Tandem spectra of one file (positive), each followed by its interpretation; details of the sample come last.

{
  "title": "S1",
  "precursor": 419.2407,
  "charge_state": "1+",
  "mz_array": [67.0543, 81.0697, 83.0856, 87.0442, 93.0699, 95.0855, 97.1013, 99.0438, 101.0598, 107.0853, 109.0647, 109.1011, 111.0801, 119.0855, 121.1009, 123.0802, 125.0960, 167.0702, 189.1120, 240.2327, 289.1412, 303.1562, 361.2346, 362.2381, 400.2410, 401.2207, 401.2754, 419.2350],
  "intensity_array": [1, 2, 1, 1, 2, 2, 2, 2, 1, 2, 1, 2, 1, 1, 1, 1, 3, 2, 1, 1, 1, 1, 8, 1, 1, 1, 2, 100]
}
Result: By mass alone: 167.0702 C9H11O3+, 125.0960 C8H13O+, 123.0802 C8H11O+, 121.1009 C9H13+, 119.0855 C9H11+, 111.0801 C7H11O+, 109.1011 C8H13+, 109.0647 C7H9O+, 107.0853 C8H11+, 101.0598 C5H9O2+, 99.0438 C5H7O2+, 97.1013 C7H13+, 95.0855 C7H11+, 93.0699 C7H9+, 87.0442 C4H7O2+, 83.0856 C6H11+, 81.0697 C6H9+, 67.0543 C5H7+. RT = 5.2 min

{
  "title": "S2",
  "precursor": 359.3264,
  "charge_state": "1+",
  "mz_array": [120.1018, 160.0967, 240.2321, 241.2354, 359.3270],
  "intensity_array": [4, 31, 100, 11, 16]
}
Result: Likely CCCCCCCCCCCC(=O)NCCC[N+](C)(C)CC(O)CO or a close isomer (C20H43N2O3, [M]+). Likely class: Fatty Acyls. Estimated probability 0.73. RT = 5.0 min.
Peaks:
160.0967 = C7H14NO3+
240.2321 = C15H30NO+
359.3270 = C20H43N2O3+ (precursor)
Chance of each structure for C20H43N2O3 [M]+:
CCCCCCCCCCCC(=O)NCCC[N+](C)(C)CC(O)CO, p=0.73
something else, p=0.27

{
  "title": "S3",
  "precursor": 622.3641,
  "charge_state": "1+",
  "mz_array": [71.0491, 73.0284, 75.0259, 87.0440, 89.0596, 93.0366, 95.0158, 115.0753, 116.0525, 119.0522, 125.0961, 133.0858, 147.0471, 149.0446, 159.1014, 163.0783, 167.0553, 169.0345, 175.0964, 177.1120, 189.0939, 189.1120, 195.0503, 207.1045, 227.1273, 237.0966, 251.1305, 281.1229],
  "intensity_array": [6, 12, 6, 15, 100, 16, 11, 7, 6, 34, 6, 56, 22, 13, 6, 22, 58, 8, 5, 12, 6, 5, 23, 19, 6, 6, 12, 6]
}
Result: By mass alone: 159.1014 C8H15O3+, 149.0446 C5H9O5+, 133.0858 C6H13O3+, 125.0961 C8H13O+, 115.0753 C6H11O2+, 89.0596 C4H9O2+, 87.0440 C4H7O2+, 73.0284 C3H5O2+, 71.0491 C4H7O+. Possible markers: 133.0858 (polyethylene glycol unit), 89.0596 (polyethylene glycol unit). RT = 5.0 min

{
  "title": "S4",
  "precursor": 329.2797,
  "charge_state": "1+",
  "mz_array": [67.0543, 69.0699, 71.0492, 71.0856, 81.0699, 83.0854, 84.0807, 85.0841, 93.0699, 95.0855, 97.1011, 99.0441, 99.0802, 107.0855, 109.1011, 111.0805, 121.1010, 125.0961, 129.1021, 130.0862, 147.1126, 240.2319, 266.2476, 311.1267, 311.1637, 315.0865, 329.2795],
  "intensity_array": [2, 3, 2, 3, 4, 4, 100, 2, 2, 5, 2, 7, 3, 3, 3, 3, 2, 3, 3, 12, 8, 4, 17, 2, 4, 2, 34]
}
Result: Tentatively Lauroyl Lysine, CCCCCCCCCCCC(=O)NCCCCC(N)C(=O)O or a related isomer (C18H36N2O3, [M+H]+). Likely class: Carboxylic acids and derivatives. Estimated probability 0.62. RT = 5.1 min.
Peaks:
84.0807 = C5H10N+
95.0855 = C7H11+
99.0441 = C5H7O2+
130.0862 = C6H12NO2+
147.1126 = C6H15N2O2+
266.2476 = C17H32NO+ (loss of CH5NO2)
329.2795 = C18H37N2O3+ (precursor)
Chance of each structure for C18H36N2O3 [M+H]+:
Lauroyl Lysine, CCCCCCCCCCCC(=O)NCCCCC(N)C(=O)O, p=0.62
Lys-C12:0, CCCCCCCCCCCC(=O)NC(CCCCN)C(=O)O, p=0.10
something else, p=0.28

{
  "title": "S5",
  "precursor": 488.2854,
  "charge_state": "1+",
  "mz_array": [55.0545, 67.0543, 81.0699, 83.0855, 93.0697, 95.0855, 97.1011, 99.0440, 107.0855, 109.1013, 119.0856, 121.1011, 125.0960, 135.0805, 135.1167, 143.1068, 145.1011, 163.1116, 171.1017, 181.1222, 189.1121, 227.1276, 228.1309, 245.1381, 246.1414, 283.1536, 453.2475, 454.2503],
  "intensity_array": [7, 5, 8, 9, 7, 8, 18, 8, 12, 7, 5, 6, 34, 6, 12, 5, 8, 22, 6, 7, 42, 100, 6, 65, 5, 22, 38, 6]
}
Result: Formula candidates: C24H42NO9+ 0.87. If right, neutral C24H38O9, [M+NH4]+. Under C24H42NO9+: main product ions: 453.2475 C24H37O8+, 283.1536 C15H23O5+, 245.1381 C12H21O5+, 227.1276 C12H19O4+, 189.1121 C9H17O4+, 181.1222 C11H17O2+, 171.1017 C9H15O3+, 163.1116 C11H15O+, 145.1011 C11H13+, 143.1068 C8H15O2+, 135.1167 C10H15+, 135.0805 C9H11O+, 125.0960 C8H13O+, 121.1011 C9H13+, 119.0856 C9H11+, 109.1013 C8H13+, 107.0855 C8H11+, 99.0440 C5H7O2+, 97.1011 C7H13+, 95.0855 C7H11+, 93.0697 C7H9+, 83.0855 C6H11+, 81.0699 C6H9+, 67.0543 C5H7+, 55.0545 C4H7+. Losses from the precursor: H2O + NH3 to 453.2475. RT = 5.2 min

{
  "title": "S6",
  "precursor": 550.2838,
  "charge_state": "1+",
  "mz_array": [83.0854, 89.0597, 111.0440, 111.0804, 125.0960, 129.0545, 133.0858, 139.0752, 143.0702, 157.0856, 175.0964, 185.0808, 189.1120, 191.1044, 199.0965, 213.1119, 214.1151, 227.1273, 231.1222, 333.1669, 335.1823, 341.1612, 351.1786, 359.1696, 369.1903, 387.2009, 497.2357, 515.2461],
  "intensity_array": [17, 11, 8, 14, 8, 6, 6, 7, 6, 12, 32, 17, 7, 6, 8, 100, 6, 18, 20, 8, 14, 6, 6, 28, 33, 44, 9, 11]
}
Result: Losses from the precursor: H2O + NH3 to 515.2461. By mass alone: 157.0856 C8H13O3+, 143.0702 C7H11O3+, 133.0858 C6H13O3+, 129.0545 C6H9O3+, 125.0960 C8H13O+, 111.0804 C7H11O+, 111.0440 C6H7O2+, 89.0597 C4H9O2+, 83.0854 C6H11+. RT = 4.9 min

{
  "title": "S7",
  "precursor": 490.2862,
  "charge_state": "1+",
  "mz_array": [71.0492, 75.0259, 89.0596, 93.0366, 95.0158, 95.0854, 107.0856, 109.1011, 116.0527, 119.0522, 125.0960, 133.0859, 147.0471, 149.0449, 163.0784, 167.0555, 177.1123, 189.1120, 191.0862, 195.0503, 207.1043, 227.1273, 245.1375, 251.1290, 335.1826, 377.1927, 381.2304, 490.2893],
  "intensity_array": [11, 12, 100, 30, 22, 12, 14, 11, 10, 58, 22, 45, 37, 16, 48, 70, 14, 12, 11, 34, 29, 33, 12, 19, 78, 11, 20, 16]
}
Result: By mass alone: 149.0449 C5H9O5+, 133.0859 C6H13O3+, 125.0960 C8H13O+, 109.1011 C8H13+, 107.0856 C8H11+, 95.0854 C7H11+, 89.0596 C4H9O2+, 71.0492 C4H7O+. Possible markers: 133.0859 (polyethylene glycol unit), 89.0596 (polyethylene glycol unit). RT = 4.9 min

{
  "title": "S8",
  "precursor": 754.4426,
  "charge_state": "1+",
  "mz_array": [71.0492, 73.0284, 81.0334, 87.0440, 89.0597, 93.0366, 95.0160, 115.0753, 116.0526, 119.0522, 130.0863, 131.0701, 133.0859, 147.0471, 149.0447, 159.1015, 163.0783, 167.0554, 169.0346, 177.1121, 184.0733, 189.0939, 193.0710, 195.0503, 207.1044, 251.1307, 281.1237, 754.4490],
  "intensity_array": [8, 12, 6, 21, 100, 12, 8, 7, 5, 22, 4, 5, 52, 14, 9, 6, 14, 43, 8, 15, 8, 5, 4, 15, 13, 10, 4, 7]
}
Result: By mass alone: 159.1015 C8H15O3+, 149.0447 C5H9O5+, 133.0859 C6H13O3+, 115.0753 C6H11O2+, 89.0597 C4H9O2+, 87.0440 C4H7O2+, 81.0334 C5H5O+, 73.0284 C3H5O2+, 71.0492 C4H7O+. Possible markers: 133.0859 (polyethylene glycol unit), 89.0597 (polyethylene glycol unit). RT = 5.1 min

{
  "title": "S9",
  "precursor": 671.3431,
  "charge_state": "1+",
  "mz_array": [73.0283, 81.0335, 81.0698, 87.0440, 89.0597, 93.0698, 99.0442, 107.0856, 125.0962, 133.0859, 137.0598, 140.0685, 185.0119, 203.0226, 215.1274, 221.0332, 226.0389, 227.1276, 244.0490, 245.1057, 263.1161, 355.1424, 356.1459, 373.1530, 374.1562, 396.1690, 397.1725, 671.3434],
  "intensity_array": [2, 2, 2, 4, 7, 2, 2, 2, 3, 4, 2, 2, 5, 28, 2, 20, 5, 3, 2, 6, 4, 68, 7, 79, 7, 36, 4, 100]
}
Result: By mass alone: 133.0859 C6H13O3+, 89.0597 C4H9O2+. RT = 5.1 min

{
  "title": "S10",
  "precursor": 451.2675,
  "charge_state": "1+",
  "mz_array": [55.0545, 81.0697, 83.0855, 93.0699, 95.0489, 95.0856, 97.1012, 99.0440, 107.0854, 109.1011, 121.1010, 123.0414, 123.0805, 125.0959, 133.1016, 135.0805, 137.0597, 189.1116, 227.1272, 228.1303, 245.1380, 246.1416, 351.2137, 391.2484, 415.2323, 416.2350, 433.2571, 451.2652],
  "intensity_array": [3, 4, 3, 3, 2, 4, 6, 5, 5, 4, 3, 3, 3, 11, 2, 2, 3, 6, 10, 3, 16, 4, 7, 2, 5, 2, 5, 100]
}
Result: Ion formula probably C23H40NaO7+. Estimated probability 0.57. RT = 5.3 min.
Peaks:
55.0545 = C4H7+
81.0697 = C6H9+
83.0855 = C6H11+
93.0699 = C7H9+
95.0489 = C6H7O+
95.0856 = C7H11+
97.1012 = C7H13+
99.0440 = C5H7O2+
107.0854 = C8H11+
109.1011 = C8H13+
121.1010 = C9H13+
123.0414 = C5H8NaO2+
123.0805 = C8H11O+
125.0959 = C8H13O+
133.1016 = C10H13+
135.0805 = C9H11O+
137.0597 = C8H9O2+
189.1116 = C9H17O4+
227.1272 = C12H19O4+
245.1380 = C12H21O5+
351.2137 = C18H32NaO5+
391.2484 = C23H35O5+ (loss of H5NaO2)
433.2571 = C23H38NaO6+ (loss of H2O)
451.2652 = C23H40NaO7+ (precursor)

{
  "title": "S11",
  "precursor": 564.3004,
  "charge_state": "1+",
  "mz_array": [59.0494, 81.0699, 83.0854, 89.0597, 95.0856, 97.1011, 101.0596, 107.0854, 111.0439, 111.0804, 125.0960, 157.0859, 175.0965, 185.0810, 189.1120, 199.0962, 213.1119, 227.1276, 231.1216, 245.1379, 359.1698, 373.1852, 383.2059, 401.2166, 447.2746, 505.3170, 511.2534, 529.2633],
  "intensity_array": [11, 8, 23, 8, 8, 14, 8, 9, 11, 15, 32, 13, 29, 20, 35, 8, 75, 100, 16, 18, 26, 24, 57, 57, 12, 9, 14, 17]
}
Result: C26H46NO12+; most likely C26H42O12 as [M+NH4]+. No structure assigned. Estimated probability 0.81. RT = 5.1 min.
Peaks:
59.0494 = C3H7O+
81.0699 = C6H9+
83.0854 = C6H11+
89.0597 = C4H9O2+
95.0856 = C7H11+
97.1011 = C7H13+
101.0596 = C5H9O2+
107.0854 = C8H11+
111.0439 = C6H7O2+
111.0804 = C7H11O+
125.0960 = C8H13O+
157.0859 = C8H13O3+
175.0965 = C8H15O4+
185.0810 = C9H13O4+
189.1120 = C9H17O4+
199.0962 = C10H15O4+
213.1119 = C11H17O4+
227.1276 = C12H19O4+
231.1216 = C11H19O5+
245.1379 = C12H21O5+
359.1698 = C17H27O8+
373.1852 = C18H29O8+
383.2059 = C20H31O7+
401.2166 = C20H33O8+
511.2534 = C26H39O10+ (loss of 2 H2O + NH3)
529.2633 = C26H41O11+ (loss of H2O + NH3)

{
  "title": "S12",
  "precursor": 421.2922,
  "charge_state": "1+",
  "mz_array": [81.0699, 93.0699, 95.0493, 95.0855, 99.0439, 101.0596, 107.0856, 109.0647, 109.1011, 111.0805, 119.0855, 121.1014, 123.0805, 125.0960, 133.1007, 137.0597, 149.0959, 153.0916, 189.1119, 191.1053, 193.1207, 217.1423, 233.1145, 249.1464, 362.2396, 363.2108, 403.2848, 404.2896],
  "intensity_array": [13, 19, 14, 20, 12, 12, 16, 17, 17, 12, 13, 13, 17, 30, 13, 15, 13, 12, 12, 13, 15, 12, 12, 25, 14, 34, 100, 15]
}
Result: By mass alone: 149.0959 C10H13O+, 137.0597 C8H9O2+, 133.1007 C10H13+, 125.0960 C8H13O+, 123.0805 C8H11O+, 121.1014 C9H13+, 119.0855 C9H11+, 111.0805 C7H11O+, 109.1011 C8H13+, 109.0647 C7H9O+, 107.0856 C8H11+, 101.0596 C5H9O2+, 99.0439 C5H7O2+, 95.0855 C7H11+, 95.0493 C6H7O+, 93.0699 C7H9+, 81.0699 C6H9+. RT = 5.0 min

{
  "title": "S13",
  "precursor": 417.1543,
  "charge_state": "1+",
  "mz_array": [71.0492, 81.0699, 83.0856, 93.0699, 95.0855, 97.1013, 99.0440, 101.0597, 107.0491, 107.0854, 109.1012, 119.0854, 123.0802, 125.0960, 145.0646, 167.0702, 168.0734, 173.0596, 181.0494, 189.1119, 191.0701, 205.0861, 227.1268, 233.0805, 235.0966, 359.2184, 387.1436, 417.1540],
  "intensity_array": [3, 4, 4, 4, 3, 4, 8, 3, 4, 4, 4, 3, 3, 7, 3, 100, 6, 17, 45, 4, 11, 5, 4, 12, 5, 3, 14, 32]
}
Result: [M+H-H2O]+ of C22H26O9; best candidate, uncertain: Ciwujiatone, COc1cc(C(=O)C2COC(c3cc(OC)c(O)c(OC)c3)C2CO)cc(OC)c1O. Likely class: Furanoid lignans. Estimated probability 0.56. RT = 5.0 min.
Peaks:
83.0856 = C6H11+
99.0440 = C5H7O2+
107.0491 = C7H7O+
107.0854 = C8H11+
125.0960 = C8H13O+
167.0702 = C9H11O3+
173.0596 = C11H9O2+
181.0494 = C9H9O4+
191.0701 = C11H11O3+
205.0861 = C12H13O3+
233.0805 = C13H13O4+
235.0966 = C13H15O4+
387.1436 = C21H23O7+ (loss of CH2O)
417.1540 = C22H25O8+ (precursor)
Chance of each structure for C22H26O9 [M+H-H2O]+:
Ciwujiatone, COc1cc(C(=O)C2COC(c3cc(OC)c(O)c(OC)c3)C2CO)cc(OC)c1O, p=0.56
COc1cc(C2OCC3C2COC3(O)c2cc(OC)c(O)c(OC)c2)cc(OC)c1O (in silico), p=0.03
something else, p=0.41

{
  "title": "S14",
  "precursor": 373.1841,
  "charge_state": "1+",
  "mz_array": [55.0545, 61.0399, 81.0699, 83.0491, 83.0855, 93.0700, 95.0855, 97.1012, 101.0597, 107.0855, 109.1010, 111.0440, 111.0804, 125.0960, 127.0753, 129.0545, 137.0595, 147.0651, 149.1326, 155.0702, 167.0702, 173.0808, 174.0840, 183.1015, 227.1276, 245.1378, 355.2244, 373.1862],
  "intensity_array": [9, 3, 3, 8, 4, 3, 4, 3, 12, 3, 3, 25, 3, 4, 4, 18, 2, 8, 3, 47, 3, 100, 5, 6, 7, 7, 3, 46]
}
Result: C18H29O8+; most likely C18H28O8 as [M+H]+. No structure assigned. Estimated probability 0.84. RT = 5.1 min.
Peaks:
55.0545 = C4H7+
83.0491 = C5H7O+
83.0855 = C6H11+
101.0597 = C5H9O2+
111.0440 = C6H7O2+
125.0960 = C8H13O+
129.0545 = C6H9O3+
147.0651 = C6H11O4+
155.0702 = C8H11O3+
173.0808 = C8H13O4+
183.1015 = C10H15O3+
227.1276 = C12H19O4+
245.1378 = C12H21O5+
373.1862 = C18H29O8+ (precursor)
Chance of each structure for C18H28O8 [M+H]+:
O=C1CCCCC(=O)OCCOC(=O)CCCCC(=O)OCCCCO1 (in silico), p=0.12
O=C1CCCCC(=O)OCCCCOC(=O)CCC(=O)OCCCCO1 (in silico), p=0.03
something else, p=0.85

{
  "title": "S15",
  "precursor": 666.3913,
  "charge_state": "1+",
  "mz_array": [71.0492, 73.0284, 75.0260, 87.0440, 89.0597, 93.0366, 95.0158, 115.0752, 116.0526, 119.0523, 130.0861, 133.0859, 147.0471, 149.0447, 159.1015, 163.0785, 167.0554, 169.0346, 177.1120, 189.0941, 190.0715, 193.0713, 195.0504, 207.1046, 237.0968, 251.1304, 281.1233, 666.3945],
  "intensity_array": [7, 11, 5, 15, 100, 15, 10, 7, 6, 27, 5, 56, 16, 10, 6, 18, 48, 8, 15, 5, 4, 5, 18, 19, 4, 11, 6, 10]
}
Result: By mass alone: 159.1015 C8H15O3+, 149.0447 C5H9O5+, 133.0859 C6H13O3+, 115.0752 C6H11O2+, 89.0597 C4H9O2+, 87.0440 C4H7O2+, 73.0284 C3H5O2+, 71.0492 C4H7O+. Possible markers: 133.0859 (polyethylene glycol unit), 89.0597 (polyethylene glycol unit). RT = 5.1 min

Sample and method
Source given for the study: built environment
MS platform: Q Exactive
Study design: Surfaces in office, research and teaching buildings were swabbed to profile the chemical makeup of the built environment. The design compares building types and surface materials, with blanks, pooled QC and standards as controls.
Sample metadata: setting: research building; material: plastic surface swab; method: C18 positive ESI Q Exactive Plus; surface location: elevator_callButton; extract: 50% ethanol
Project: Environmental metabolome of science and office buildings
Tags: built environment
Accession: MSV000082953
